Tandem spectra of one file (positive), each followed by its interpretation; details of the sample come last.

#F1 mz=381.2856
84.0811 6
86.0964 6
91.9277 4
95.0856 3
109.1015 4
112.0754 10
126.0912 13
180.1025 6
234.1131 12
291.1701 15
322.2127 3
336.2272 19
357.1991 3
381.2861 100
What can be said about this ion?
[M+H]+ of C20H36N4O3; best candidate, uncertain: CCCCN1C(=O)C(CC(=O)NCCCN(C)C)CC(C(=O)N(C)C)=C1C. A better scan would help confirm this. (p = 0.50). Elutes at 864 s.
Peaks: 381.2861: C20H37N4O3+ precursor; 336.2272: C18H30N3O3+ (loss of C2H7N); 322.2127: C17H28N3O3+ (loss of C3H9N); 180.1025: C10H14NO2+; 126.0912: C7H12NO+; 112.0754: C6H10NO+; 109.1015: C8H13+; 95.0856: C7H11+; 86.0964: C5H12N+; 84.0811: C5H10N+
Ranked candidates for C20H36N4O3 [M+H]+: CCCCN1C(=O)C(CC(=O)NCCCN(C)C)CC(C(=O)N(C)C)=C1C 0.50; something else 0.50

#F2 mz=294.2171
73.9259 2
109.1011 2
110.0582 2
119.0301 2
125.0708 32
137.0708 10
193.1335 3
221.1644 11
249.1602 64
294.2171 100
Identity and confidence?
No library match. Ranked ion formulas (unconfirmed): C16H28N3O2+ (84% of fragment height). Under C16H28N3O2+: assigned ions: 249.1602 C14H21N2O2+, 221.1644 C13H21N2O+, 193.1335 C11H17N2O+, 137.0708 C7H9N2O+, 125.0708 C6H9N2O+. Precursor loses C2H7N to 249.1602. Elutes at 865 s.

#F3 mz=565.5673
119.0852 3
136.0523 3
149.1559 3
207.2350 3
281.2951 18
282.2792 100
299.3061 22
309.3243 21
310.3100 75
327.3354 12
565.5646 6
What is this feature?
[M+H]+ of C36H72N2O2; probably N-[2-(hexadecanoylamino)ethyl]octadecanamide, CCCCCCCCCCCCCCCCCC(=O)NCCNC(=O)CCCCCCCCCCCCCCC or a near isomer. (p = 0.73). Elutes at 866 s.
Peaks: 565.5646: C36H73N2O2+ precursor; 310.3100: C20H40NO+; 299.3061: C18H39N2O+; 282.2792: C18H36NO+; 281.2951: C18H37N2+
Ranked candidates for C36H72N2O2 [M+H]+: N-[2-(hexadecanoylamino)ethyl]octadecanamide, CCCCCCCCCCCCCCCCCC(=O)NCCNC(=O)CCCCCCCCCCCCCCC 0.73; something else 0.27

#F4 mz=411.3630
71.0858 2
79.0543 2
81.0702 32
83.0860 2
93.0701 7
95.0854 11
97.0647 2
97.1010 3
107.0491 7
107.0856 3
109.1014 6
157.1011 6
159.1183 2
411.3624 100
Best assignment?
[M+H]+ of C29H46O; a weak lead is Stigmasta-3,5-dien-7-one, CCC(CCC(C)C1CCC2C3C(=O)C=C4C=CCCC4(C)C3CCC12C)C(C)C or something close to it. (p = 0.51). Elutes at 867 s.
Peaks: 411.3624: C29H47O+ precursor; 157.1011: C12H13+; 109.1014: C8H13+; 107.0856: C8H11+; 107.0491: C7H7O+; 97.1010: C7H13+; 97.0647: C6H9O+; 95.0854: C7H11+; 93.0701: C7H9+; 83.0860: C6H11+; 81.0702: C6H9+; 79.0543: C6H7+; 71.0858: C5H11+
Ranked candidates for C29H46O [M+H]+: Stigmasta-3,5-dien-7-one, CCC(CCC(C)C1CCC2C3C(=O)C=C4C=CCCC4(C)C3CCC12C)C(C)C 0.41; Stigmasta-4,6-dien-3-one, CCC(CCC(C)C1CCC2C3C=CC4=CC(=O)CCC4(C)C3CCC12C)C(C)C 0.14; CCC(CCC(C)C1CCC2C3CC(=O)C4=CC=CCC4(C)C3CCC12C)C(C)C 0.04; something else 0.41

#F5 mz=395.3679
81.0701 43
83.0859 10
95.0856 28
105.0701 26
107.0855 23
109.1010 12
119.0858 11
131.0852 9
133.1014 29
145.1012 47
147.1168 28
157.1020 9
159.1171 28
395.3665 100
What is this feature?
C29H47+; most likely C29H50O2 as [M+H-2H2O]+. No structure assigned. (p = 0.83). Elutes at 871 s.
Peaks: 395.3665: C29H47+ precursor; 159.1171: C12H15+; 157.1020: C12H13+; 147.1168: C11H15+; 145.1012: C11H13+; 133.1014: C10H13+; 131.0852: C10H11+; 119.0858: C9H11+; 109.1010: C8H13+; 107.0855: C8H11+; 105.0701: C8H9+; 95.0856: C7H11+; 83.0859: C6H11+; 81.0701: C6H9+

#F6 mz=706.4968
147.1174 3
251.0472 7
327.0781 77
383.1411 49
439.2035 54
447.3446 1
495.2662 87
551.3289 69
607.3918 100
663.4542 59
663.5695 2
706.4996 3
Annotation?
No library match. Ranked ion formulas (unconfirmed): C44H69NO4P+ (96% of fragment height). Elutes at 873 s.

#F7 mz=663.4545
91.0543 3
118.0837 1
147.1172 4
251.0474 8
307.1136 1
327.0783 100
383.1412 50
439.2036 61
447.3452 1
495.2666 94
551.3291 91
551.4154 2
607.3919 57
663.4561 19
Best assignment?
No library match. Ranked ion formulas (unconfirmed): C42H64O4P+ (93% of fragment height). The first would be C42H63O4P as [M+H]+. Under C42H64O4P+: fragment formulas: 607.3919 C38H56O4P+, 551.3291 C34H48O4P+, 495.2666 C30H40O4P+, 439.2036 C26H32O4P+, 383.1412 C22H24O4P+, 327.0783 C18H16O4P+, 251.0474 C12H12O4P+, 147.1172 C11H15+. Precursor loses C4H8 to 607.3919. Elutes at 876 s.

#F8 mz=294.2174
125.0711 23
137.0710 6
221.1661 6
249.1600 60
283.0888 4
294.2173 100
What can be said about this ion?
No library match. Ranked ion formulas (unconfirmed): C16H28N3O2+ (77% of fragment height). The first would be C16H27N3O2 as [M+H]+. Under C16H28N3O2+: fragments: 249.1600 C14H21N2O2+, 137.0710 C7H9N2O+, 125.0711 C6H9N2O+. Precursor loses C2H7N to 249.1600. Elutes at 876 s.

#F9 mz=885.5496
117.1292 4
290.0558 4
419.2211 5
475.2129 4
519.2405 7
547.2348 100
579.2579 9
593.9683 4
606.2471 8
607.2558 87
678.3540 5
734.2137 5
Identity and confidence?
[M+H]+ of C55H72N4O6; a weak lead is Pheophytin-b, C=Cc1c(C)c2cc3nc(c4c5[nH]c(cc6nc(cc1[nH]2)C(C=O)=C6CC)c(C)c5C(=O)C4C(=O)OC)C(CCC(=O)OCC=C(C)CCCC(C)CCCC(C)CCCC(C)C)C3C or something close to it. (p = 0.65). Elutes at 880 s.
Peaks: 678.3540: C41H48N3O6+; 607.2558: C35H35N4O6+; 547.2348: C33H31N4O4+; 519.2405: C32H31N4O3+; 419.2211: C27H31O4+
Ranked candidates for C55H72N4O6 [M+H]+: Pheophytin-b, C=Cc1c(C)c2cc3nc(c4c5[nH]c(cc6nc(cc1[nH]2)C(C=O)=C6CC)c(C)c5C(=O)C4C(=O)OC)C(CCC(=O)OCC=C(C)CCCC(C)CCCC(C)CCCC(C)C)C3C 0.65; something else 0.35

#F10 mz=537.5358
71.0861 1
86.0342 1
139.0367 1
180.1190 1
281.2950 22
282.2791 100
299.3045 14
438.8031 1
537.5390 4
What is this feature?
[M+H]+ of C34H68N2O2; probably N-[2-(hexadecanoylamino)ethyl]hexadecanamide, CCCCCCCCCCCCCCCC(=O)NCCNC(=O)CCCCCCCCCCCCCCC or a near isomer. (p = 0.73). Elutes at 881 s.
Peaks: 537.5390: C34H69N2O2+ precursor; 282.2791: C18H36NO+; 281.2950: C18H37N2+
Ranked candidates for C34H68N2O2 [M+H]+: N-[2-(hexadecanoylamino)ethyl]hexadecanamide, CCCCCCCCCCCCCCCC(=O)NCCNC(=O)CCCCCCCCCCCCCCC 0.73; 2-hexyl-N-[2-(2-hexyldecanoylamino)ethyl]decanamide, CCCCCCCCC(CCCCCC)C(=O)NCCNC(=O)C(CCCCCC)CCCCCCCC 0.04; something else 0.23

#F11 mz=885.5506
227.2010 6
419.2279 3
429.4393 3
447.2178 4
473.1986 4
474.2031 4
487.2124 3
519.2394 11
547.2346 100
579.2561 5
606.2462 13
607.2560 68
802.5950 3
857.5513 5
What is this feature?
[M+H]+ of C55H72N4O6; a weak lead is Pheophytin-b, C=Cc1c(C)c2cc3nc(c4c5[nH]c(cc6nc(cc1[nH]2)C(C=O)=C6CC)c(C)c5C(=O)C4C(=O)OC)C(CCC(=O)OCC=C(C)CCCC(C)CCCC(C)CCCC(C)C)C3C or something close to it. (p = 0.65). Elutes at 882 s.
Peaks: 607.2560: C35H35N4O6+; 606.2462: C35H34N4O6+•; 547.2346: C33H31N4O4+; 519.2394: C32H31N4O3+; 227.2010: C14H27O2+
Ranked candidates for C55H72N4O6 [M+H]+: Pheophytin-b, C=Cc1c(C)c2cc3nc(c4c5[nH]c(cc6nc(cc1[nH]2)C(C=O)=C6CC)c(C)c5C(=O)C4C(=O)OC)C(CCC(=O)OCC=C(C)CCCC(C)CCCC(C)CCCC(C)C)C3C 0.65; something else 0.35

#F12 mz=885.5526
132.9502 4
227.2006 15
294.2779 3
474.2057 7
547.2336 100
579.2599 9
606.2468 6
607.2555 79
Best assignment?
[M+H]+ of C55H72N4O6; a weak lead is Pheophytin-b, C=Cc1c(C)c2cc3nc(c4c5[nH]c(cc6nc(cc1[nH]2)C(C=O)=C6CC)c(C)c5C(=O)C4C(=O)OC)C(CCC(=O)OCC=C(C)CCCC(C)CCCC(C)CCCC(C)C)C3C or something close to it. Class: Tetrapyrroles and derivatives. (p = 0.65). Elutes at 886 s.
Peaks: 607.2555: C35H35N4O6+; 579.2599: C34H35N4O5+; 547.2336: C33H31N4O4+; 474.2057: C32H28NO3+; 227.2006: C14H27O2+
Ranked candidates for C55H72N4O6 [M+H]+: Pheophytin-b, C=Cc1c(C)c2cc3nc(c4c5[nH]c(cc6nc(cc1[nH]2)C(C=O)=C6CC)c(C)c5C(=O)C4C(=O)OC)C(CCC(=O)OCC=C(C)CCCC(C)CCCC(C)CCCC(C)C)C3C 0.65; something else 0.35

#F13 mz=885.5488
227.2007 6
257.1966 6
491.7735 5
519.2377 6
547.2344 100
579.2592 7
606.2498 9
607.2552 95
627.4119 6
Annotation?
[M+H]+ of C55H72N4O6; a weak lead is Pheophytin-b, C=Cc1c(C)c2cc3nc(c4c5[nH]c(cc6nc(cc1[nH]2)C(C=O)=C6CC)c(C)c5C(=O)C4C(=O)OC)C(CCC(=O)OCC=C(C)CCCC(C)CCCC(C)CCCC(C)C)C3C or something close to it. Class: Tetrapyrroles and derivatives. (p = 0.66). Elutes at 888 s.
Peaks: 627.4119: C35H55N4O6+; 607.2552: C35H35N4O6+; 579.2592: C34H35N4O5+; 547.2344: C33H31N4O4+; 519.2377: C32H31N4O3+; 257.1966: C12H25N4O2+; 227.2007: C14H27O2+
Ranked candidates for C55H72N4O6 [M+H]+: Pheophytin-b, C=Cc1c(C)c2cc3nc(c4c5[nH]c(cc6nc(cc1[nH]2)C(C=O)=C6CC)c(C)c5C(=O)C4C(=O)OC)C(CCC(=O)OCC=C(C)CCCC(C)CCCC(C)CCCC(C)C)C3C 0.66; something else 0.34

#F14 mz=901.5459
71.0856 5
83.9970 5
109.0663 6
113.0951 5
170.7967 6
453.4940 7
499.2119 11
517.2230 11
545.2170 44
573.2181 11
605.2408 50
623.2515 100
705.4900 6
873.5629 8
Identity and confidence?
C55H73N4O7+; most likely C55H72N4O7 as [M+H]+. No structure assigned. (p = 0.83). Elutes at 889 s.
Peaks: 623.2515: C35H35N4O7+; 605.2408: C35H33N4O6+; 545.2170: C33H29N4O4+; 71.0856: C5H11+
Ranked candidates for C55H72N4O7 [M+H]+: C=Cc1c(C)c2cc3nc(c4c5[nH]c(cc6nc(cc1[nH]2)C(C=O)=C6CC)c(C)c5C(=O)C4(O)C(=O)OC)C(CCC(=O)OCC=C(C)CCCC(C)CCCC(C)CCCC(C)C)C3C 0.30; C=Cc1c(C)c2cc3nc(c4c5[nH]c(cc6nc(cc1[nH]2)C(C=O)=C6CC)c(C)c5C(=O)C4C(=O)OC)C(CCC(=O)OCC=C(C)CCCC(C)CCCC(C)CCCC(C)C)C3(C)O (in silico) 0.03; something else 0.67

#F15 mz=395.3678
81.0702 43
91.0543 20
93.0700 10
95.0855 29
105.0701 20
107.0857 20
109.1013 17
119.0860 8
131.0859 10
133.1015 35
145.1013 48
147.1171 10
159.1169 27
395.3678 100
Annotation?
C29H47+; most likely C29H50O2 as [M+H-2H2O]+. No structure assigned. (p = 0.83). Elutes at 890 s.
Peaks: 395.3678: C29H47+ precursor; 159.1169: C12H15+; 147.1171: C11H15+; 145.1013: C11H13+; 133.1015: C10H13+; 131.0859: C10H11+; 119.0860: C9H11+; 109.1013: C8H13+; 107.0857: C8H11+; 105.0701: C8H9+; 95.0855: C7H11+; 93.0700: C7H9+; 91.0543: C7H7+; 81.0702: C6H9+

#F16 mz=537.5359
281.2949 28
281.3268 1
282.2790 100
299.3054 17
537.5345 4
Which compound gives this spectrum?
[M+H]+ of C34H68N2O2; probably N-[2-(hexadecanoylamino)ethyl]hexadecanamide, CCCCCCCCCCCCCCCC(=O)NCCNC(=O)CCCCCCCCCCCCCCC or a near isomer. (p = 0.73). Elutes at 891 s.
Peaks: 537.5345: C34H69N2O2+ precursor; 299.3054: C18H39N2O+; 282.2790: C18H36NO+; 281.2949: C18H37N2+
Ranked candidates for C34H68N2O2 [M+H]+: N-[2-(hexadecanoylamino)ethyl]hexadecanamide, CCCCCCCCCCCCCCCC(=O)NCCNC(=O)CCCCCCCCCCCCCCC 0.73; 2-hexyl-N-[2-(2-hexyldecanoylamino)ethyl]decanamide, CCCCCCCCC(CCCCCC)C(=O)NCCNC(=O)C(CCCCCC)CCCCCCCC 0.04; something else 0.23

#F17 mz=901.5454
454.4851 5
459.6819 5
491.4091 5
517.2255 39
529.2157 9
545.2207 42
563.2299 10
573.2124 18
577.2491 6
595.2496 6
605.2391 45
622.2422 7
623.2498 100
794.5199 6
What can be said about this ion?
Tentative composition C55H73N4O7+. (p = 0.64). Elutes at 891 s.
Peaks: 623.2498: C35H35N4O7+; 605.2391: C35H33N4O6+; 573.2124: C34H29N4O5+; 563.2299: C33H31N4O5+
Ranked candidates for C55H72N4O7 [M+H]+: C=Cc1c(C)c2cc3nc(c4c5[nH]c(cc6nc(cc1[nH]2)C(C=O)=C6CC)c(C)c5C(=O)C4(O)C(=O)OC)C(CCC(=O)OCC=C(C)CCCC(C)CCCC(C)CCCC(C)C)C3C 0.43; something else 0.57

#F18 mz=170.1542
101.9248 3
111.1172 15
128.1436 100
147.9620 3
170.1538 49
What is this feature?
C10H20NO+; most likely C10H19NO as [M+H]+. No structure assigned. (p = 0.89). Elutes at 896 s.
Peaks: 170.1538: C10H20NO+ precursor; 128.1436: C8H18N+ (loss of C2H2O); 111.1172: C8H15+ (loss of C2H5NO)

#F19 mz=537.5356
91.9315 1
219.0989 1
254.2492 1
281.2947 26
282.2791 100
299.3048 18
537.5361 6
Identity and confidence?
[M+H]+ of C34H68N2O2; probably N-[2-(hexadecanoylamino)ethyl]hexadecanamide, CCCCCCCCCCCCCCCC(=O)NCCNC(=O)CCCCCCCCCCCCCCC or a near isomer. (p = 0.73). Elutes at 900 s.
Peaks: 537.5361: C34H69N2O2+ precursor; 299.3048: C18H39N2O+; 282.2791: C18H36NO+; 281.2947: C18H37N2+
Ranked candidates for C34H68N2O2 [M+H]+: N-[2-(hexadecanoylamino)ethyl]hexadecanamide, CCCCCCCCCCCCCCCC(=O)NCCNC(=O)CCCCCCCCCCCCCCC 0.73; 2-hexyl-N-[2-(2-hexyldecanoylamino)ethyl]decanamide, CCCCCCCCC(CCCCCC)C(=O)NCCNC(=O)C(CCCCCC)CCCCCCCC 0.04; something else 0.23

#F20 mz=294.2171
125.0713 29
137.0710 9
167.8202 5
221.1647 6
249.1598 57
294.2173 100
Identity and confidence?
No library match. Ranked ion formulas (unconfirmed): C16H28N3O2+ (89% of fragment height). Under C16H28N3O2+: fragments: 249.1598 C14H21N2O2+, 221.1647 C13H21N2O+, 137.0710 C7H9N2O+, 125.0713 C6H9N2O+. Precursor loses C2H7N to 249.1598. Elutes at 902 s.

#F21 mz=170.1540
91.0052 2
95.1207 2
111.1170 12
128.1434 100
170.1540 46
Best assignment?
C10H20NO+; most likely C10H19NO as [M+H]+. No structure assigned. (p = 0.89). Elutes at 905 s.
Peaks: 170.1540: C10H20NO+ precursor; 128.1434: C8H18N+ (loss of C2H2O); 111.1170: C8H15+ (loss of C2H5NO)

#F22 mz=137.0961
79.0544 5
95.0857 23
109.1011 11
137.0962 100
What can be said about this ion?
C9H13O+; most likely C9H12O as [M+H]+. No structure assigned. (p = 0.89). Elutes at 906 s.
Peaks: 137.0962: C9H13O+ precursor; 109.1011: C8H13+ (loss of CO); 95.0857: C7H11+ (loss of C2H2O); 79.0544: C6H7+ (loss of C3H6O)
Ranked candidates for C9H12O [M+H]+: spiro[oxirane-2,8'-tricyclo[3.2.1.02,4]octane], C1C2C1C1CCC2C12CO2 0.24; 4-methylidene-2-propylcyclopent-2-en-1-one, C=C1C=C(CCC)C(=O)C1 0.06; 6-methylocta-4,5,7-trien-2-one, C=CC(C)=C=CCC(C)=O 0.05; 3,7-dimethylbicyclo[2.2.1]hept-5-en-2-one, CC1C(=O)C2C=CC1C2C 0.04; something else 0.61

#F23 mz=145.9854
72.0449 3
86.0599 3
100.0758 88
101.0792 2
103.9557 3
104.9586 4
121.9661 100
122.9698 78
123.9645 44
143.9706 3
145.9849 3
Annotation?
Reads as inorganic or metal-containing ion. (p = 0.80). Elutes at 911 s.

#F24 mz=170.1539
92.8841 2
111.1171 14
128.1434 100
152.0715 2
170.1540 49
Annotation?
C10H20NO+; most likely C10H19NO as [M+H]+. No structure assigned. (p = 0.84). Elutes at 924 s.
Peaks: 170.1540: C10H20NO+ precursor; 128.1434: C8H18N+ (loss of C2H2O); 111.1171: C8H15+ (loss of C2H5NO)
Ranked candidates for C10H19NO [M+H]+: N-oct-7-enylacetamide, C=CCCCCCCNC(C)=O 0.12; something else 0.88

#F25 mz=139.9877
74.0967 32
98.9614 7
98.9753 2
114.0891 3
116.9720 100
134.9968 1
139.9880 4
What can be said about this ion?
Reads as inorganic or metal-containing ion. A better scan would help confirm this. (p = 0.78). Elutes at 929 s.

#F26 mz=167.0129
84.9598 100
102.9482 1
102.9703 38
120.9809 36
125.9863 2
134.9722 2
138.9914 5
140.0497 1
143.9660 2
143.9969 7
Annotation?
Reads as inorganic or metal-containing ion. (p = 0.80). Elutes at 931 s.

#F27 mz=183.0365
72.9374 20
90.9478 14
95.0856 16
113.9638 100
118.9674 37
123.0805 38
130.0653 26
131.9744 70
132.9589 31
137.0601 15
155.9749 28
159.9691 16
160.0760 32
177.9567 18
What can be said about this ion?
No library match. No formula scored well. Small ions: 137.0601 C8H9O2+. Elutes at 934 s.

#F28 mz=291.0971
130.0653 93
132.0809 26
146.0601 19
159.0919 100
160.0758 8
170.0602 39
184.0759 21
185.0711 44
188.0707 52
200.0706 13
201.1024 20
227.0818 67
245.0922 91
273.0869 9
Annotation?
[M+H]+ of C14H14N2O5; best candidate, uncertain: Malonyltryptophan, O=C(O)CC(=O)NC(Cc1c[nH]c2ccccc12)C(=O)O. Class: Carboxylic acids and derivatives. (p = 0.52). Elutes at 934 s.
Peaks: 273.0869: C14H13N2O4+ (loss of H2O); 245.0922: C13H13N2O3+ (loss of CH2O2); 227.0818: C13H11N2O2+ (loss of CH2O2 + H2O); 201.1024: C12H13N2O+ (loss of C2H2O4); 200.0706: C12H10NO2+ (loss of C2H5NO3); 188.0707: C11H10NO2+ (loss of C3H5NO3); 185.0711: C11H9N2O+ (loss of C3H6O4); 184.0759: C12H10NO+ (loss of C2H5NO4); 170.0602: C11H8NO+ (loss of C3H7NO4); 160.0758: C10H10NO+ (loss of C4H5NO4); 159.0919: C10H11N2+ (loss of C4H4O5); 146.0601: C9H8NO+ (loss of C5H7NO4); 132.0809: C9H10N+ (loss of C5H5NO5); 130.0653: C9H8N+ (loss of C5H7NO5)
Ranked candidates for C14H14N2O5 [M+H]+: Malonyltryptophan, O=C(O)CC(=O)NC(Cc1c[nH]c2ccccc12)C(=O)O 0.52; something else 0.48

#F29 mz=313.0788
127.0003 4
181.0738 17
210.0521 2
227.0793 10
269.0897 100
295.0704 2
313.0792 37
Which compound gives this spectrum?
[M+Na]+ of C14H14N2O5; probably Malonyltryptophan, O=C(O)CC(=O)NC(Cc1c[nH]c2ccccc12)C(=O)O or a near isomer. Class: Carboxylic acids and derivatives. (p = 0.79). Elutes at 934 s.
Peaks: 313.0792: C14H14N2NaO5+ precursor; 269.0897: C13H14N2NaO3+ (loss of CO2); 227.0793: C11H12N2NaO2+ (loss of C3H2O3); 181.0738: C10H10N2Na+ (loss of C4H4O5)
Ranked candidates for C14H14N2O5 [M+Na]+: Malonyltryptophan, O=C(O)CC(=O)NC(Cc1c[nH]c2ccccc12)C(=O)O 0.47; something else 0.53

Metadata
Organism: Solanum lycopersicum
Acquired on: Q Exactive
Extract: methanol-water (1:1)
Material: Endocarp
Method: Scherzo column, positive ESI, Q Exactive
Study: Tomato Endophyte Positive Mode
Tags: Tomato, Endophyte
Accession: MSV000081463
